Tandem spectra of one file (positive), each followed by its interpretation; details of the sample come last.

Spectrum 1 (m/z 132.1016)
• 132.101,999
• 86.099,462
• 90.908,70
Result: Ion formula C6H14NO2+; adduct and structure open. A better scan would help confirm this. Retention 4.3 min.

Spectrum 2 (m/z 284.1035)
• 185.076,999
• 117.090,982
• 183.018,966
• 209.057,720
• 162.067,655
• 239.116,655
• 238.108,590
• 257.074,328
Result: Best ion formula, uncertain: C15H14N3O3+. A better scan would help confirm this. Retention 4.3 min.

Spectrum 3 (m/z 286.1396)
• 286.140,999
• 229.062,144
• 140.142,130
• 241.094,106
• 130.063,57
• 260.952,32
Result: Best ion formula, uncertain: C12H20N3O5+. A better scan would help confirm this. Confidence 0.72. Retention 4.3 min.

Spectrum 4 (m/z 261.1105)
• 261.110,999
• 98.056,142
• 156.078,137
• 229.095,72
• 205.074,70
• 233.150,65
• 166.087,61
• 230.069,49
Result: Best ion formula, uncertain: C15H17O4+. A better scan would help confirm this. Retention 4.3 min.

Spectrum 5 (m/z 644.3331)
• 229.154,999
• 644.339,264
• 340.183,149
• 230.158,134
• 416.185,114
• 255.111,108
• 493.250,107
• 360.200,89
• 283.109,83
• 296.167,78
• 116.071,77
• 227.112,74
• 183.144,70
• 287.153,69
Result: Fragments with one fitting formula: 116.071 C5H10NO2+. Retention 4.3 min.

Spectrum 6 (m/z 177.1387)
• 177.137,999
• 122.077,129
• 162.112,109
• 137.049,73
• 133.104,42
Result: Ion formula C11H17N2+; adduct and structure open. A better scan would help confirm this. Retention 4.3 min.

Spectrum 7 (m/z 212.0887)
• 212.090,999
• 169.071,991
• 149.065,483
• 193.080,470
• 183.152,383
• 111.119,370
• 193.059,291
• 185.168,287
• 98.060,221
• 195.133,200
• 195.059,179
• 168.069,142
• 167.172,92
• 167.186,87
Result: Best ion formula, uncertain: C13H11N2O+. What was isolated is the M+1 isotope of that ion. Retention 4.3 min.

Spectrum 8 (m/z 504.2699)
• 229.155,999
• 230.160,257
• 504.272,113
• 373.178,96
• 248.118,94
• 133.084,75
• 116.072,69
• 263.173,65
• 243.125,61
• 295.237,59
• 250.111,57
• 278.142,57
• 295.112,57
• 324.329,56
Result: Best ion formula, uncertain: C26H38N3O7+. A better scan would help confirm this. Confidence 0.79. Retention 4.3 min.
Candidates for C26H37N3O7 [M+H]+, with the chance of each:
CCC(C)C(NC(=O)C1CCCN1C(=O)C(NC(=O)c1ccccc1OC(C)=O)C(C)CC)C(=O)O: 0.10
none of these: 0.90

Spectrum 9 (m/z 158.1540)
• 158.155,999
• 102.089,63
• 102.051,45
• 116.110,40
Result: Best ion formula, uncertain: C9H20NO+. Retention 4.3 min.

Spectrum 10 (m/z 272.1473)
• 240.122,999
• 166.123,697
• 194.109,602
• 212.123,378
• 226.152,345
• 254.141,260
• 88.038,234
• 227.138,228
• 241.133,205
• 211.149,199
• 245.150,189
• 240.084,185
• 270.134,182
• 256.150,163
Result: Neutral losses: CH4O to 240.122. Fragments with one fitting formula: 88.038 C3H6NO2+. Retention 4.4 min.

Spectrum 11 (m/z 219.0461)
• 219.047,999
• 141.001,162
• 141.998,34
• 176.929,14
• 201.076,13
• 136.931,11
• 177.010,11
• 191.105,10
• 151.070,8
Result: Neutral losses: C6H6 to 141.001. [M+H]+ of C12H10O2S; best candidate, uncertain: Diphenylsulfone, O=S(=O)(c1ccccc1)c1ccccc1. Confidence 0.53. Retention 4.4 min.
Candidates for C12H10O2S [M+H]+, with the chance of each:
Diphenylsulfone, O=S(=O)(c1ccccc1)c1ccccc1: 0.53
none of these: 0.47

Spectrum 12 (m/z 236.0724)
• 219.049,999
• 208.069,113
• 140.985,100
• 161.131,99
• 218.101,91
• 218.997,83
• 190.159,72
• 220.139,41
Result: Ion formula C12H14NO2S+; adduct and structure open. A better scan would help confirm this. Confidence 0.98. Retention 4.4 min.

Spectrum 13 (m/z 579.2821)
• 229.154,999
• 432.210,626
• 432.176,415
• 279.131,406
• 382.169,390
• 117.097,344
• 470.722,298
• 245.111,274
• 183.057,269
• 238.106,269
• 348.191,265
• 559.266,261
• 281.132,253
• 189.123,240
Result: Best ion formula, uncertain: C29H40N4NaO7+. Another ion of the same compound would help confirm this. Confidence 0.58. Retention 4.5 min.

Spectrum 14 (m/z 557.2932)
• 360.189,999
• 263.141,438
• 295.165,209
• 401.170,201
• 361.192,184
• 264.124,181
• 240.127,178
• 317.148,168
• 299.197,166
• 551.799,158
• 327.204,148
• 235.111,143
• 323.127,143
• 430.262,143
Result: Likely formula C29H40N4O7 ([M+H]+, ion C29H41N4O7+). A better scan would help confirm this. Confidence 0.70. Retention 4.6 min.

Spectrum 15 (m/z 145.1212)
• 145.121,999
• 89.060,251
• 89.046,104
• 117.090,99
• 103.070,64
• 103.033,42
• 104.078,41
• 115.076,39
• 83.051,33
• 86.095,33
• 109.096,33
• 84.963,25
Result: Neutral losses: C2H4 to 117.090, C4H8 to 89.060. Fragments with one fitting formula: 89.060 C4H9O2+. Retention 4.6 min.

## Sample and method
Species: Staphylococcus warneri
MS platform: maXis
Run details: material: bacterial culture supernatant extract; setting: healthy human skin isolate; medium: Tryptic Soy Broth; extract: methanol
Study: Staphylococcus healthy skin isolates
